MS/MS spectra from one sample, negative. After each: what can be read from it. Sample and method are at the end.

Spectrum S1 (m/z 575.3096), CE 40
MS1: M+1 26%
STRONG (over 15%): [78.9578 [O3P-], 152.9948, 267.2327 [C17H31O2-], 307.0695, 575.3102 [C27H48N2O9P- precursor]]
WEAK (up to 15%): [52.9720, 63.9230, 96.9682 [H2O4P-], 122.9837, 134.9840, 136.9991, 142.8588, 150.9785, 179.0103, 204.0430, 222.0525 [C7H13NO5P-], 267.2603, 268.2358, 277.0712, 284.0358, 421.2355, 442.4161, 464.2729]
ID: Ion formula probably C27H48N2O9P-. RT = 10.0 min

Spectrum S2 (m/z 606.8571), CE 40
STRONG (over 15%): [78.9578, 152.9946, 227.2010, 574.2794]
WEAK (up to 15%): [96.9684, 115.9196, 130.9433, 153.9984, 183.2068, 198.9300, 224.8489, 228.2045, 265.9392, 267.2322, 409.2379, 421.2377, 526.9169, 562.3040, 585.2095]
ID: Likely inorganic or metal-containing ion. A better scan would help confirm this. The spectrum may be mixed. RT = 10.0 min

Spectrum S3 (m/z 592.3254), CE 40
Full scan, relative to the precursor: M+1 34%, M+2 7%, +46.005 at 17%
STRONG (over 15%): [78.9578 [O3P-], 152.9948 [C3H6O5P-], 267.2326 [C17H31O2-], 592.3251 [C28H51NO10P- precursor]]
WEAK (up to 15%): [96.9683, 219.7886, 255.2330, 267.2606, 268.2346, 268.2656, 270.1213, 279.2317, 292.0596, 324.0839, 368.4390, 560.3035]
ID: Ion C28H51NO10P-, likely [M-H]- of C28H52NO10P; structure open. Likely class: Glycerophospholipids. RT = 10.0 min.
Possible structures for C28H52NO10P [M-H]- (probability): CCCCCCCC=CCCCCCCCC(=O)OCC(O)COP(=O)(O)OCC(NC(=O)CCCC)C(=O)O, p=28% | CCCCCCCC=CCCCCCCCC(=O)NC(COP(=O)(O)OCC(O)COC(=O)CCCC)C(=O)O, p=7% | CCCCCCCCC=CCCCCCCCC(=O)OCC(O)COP(=O)(O)OCC(NC(=O)CCC)C(=O)O, p=5% | CCCCCCC=CCCCCCCCC(=O)OCC(O)COP(=O)(O)OCC(NC(=O)CCCCC)C(=O)O, p=3% | none of these, p=57%

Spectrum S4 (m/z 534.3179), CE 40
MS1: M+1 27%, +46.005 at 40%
STRONG (over 15%): [78.9577 [O3P-], 87.0439 [C4H7O2-], 152.9946 [C3H6O5P-], 267.2325 [C17H31O2-], 534.3235 [C26H49NO8P- precursor]]
WEAK (up to 15%): [152.9805]
ID: Tentatively the lipid PE 21:1 (C26H50NO8P, [M-H]-). RT = 10.0 min

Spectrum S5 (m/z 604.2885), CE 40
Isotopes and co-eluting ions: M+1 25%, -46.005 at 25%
STRONG (over 15%): [78.9578 [O3P-], 152.9946 [C3H6O5P-], 217.7493, 218.2590, 267.2328 [C17H31O2-], 421.2376, 560.2996 [C27H47NO9P- loss of CO2]]
WEAK (up to 15%): [55.9948, 96.9683 [H2O4P-], 112.9844, 171.0053 [C3H8O6P-], 177.9592, 217.8177, 227.2002 [C14H27O2-], 292.0598, 311.1180, 510.2587 [C26H41NO7P- loss of C2H6O4]]
ID: Ion formula probably C28H47NO11P-. RT = 10.0 min

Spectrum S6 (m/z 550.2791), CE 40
STRONG (over 15%): [78.9579 [O3P-], 152.9947 [C3H6O5P-], 217.9264, 421.2373]
WEAK (up to 15%): [267.2327 [C17H31O2-], 329.7739, 457.4104, 500.0689, 500.1515, 550.2835]
ID: Tentatively CCCCCCCC=CCCCCCCCC(=O)OCC(O)COP(=O)(O)OCC(NC(C)=O)C(=O)O or a related isomer (C25H46NO10P, [M-H]-). Likely class: Glycerophospholipids. RT = 10.0 min.
Possible structures for C25H46NO10P [M-H]- (probability): CCCCCCCC=CCCCCCCCC(=O)OCC(O)COP(=O)(O)OCC(NC(C)=O)C(=O)O, p=39% | none of these, p=61%

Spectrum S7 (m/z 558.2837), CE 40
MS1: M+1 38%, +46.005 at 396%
STRONG (over 15%): [78.9576 [O3P-], 152.9948 [C3H6O5P-], 253.2172 [C16H29O2-], 267.2328 [C17H31O2-], 558.2900]
WEAK (up to 15%): [199.8647, 227.1996 [C14H27O2-], 330.8785, 370.8184, 421.2344 [C20H38O7P- loss of C7H7NO2], 430.8529]
ID: Tentatively the lipid LPS 21:4 (C27H46NO9P, [M-H]-). RT = 10.0 min

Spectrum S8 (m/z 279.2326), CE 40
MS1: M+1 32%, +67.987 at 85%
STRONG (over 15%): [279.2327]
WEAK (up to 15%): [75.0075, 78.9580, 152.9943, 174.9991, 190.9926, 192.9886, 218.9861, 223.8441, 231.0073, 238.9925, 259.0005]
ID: Ion formula probably C18H31O2-. Possibly formed in the source. RT = 10.0 min

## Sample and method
Source: Edwardsiella tarda
Mass spectrometer: Agilent 6470A
Strain: ATCC 15947
Material: Bacterial cells
Medium: M9 minimal medium
Time: 5 h
Treatment: exogenous L-arginine
This injection: sample source: Wild-type
Dataset: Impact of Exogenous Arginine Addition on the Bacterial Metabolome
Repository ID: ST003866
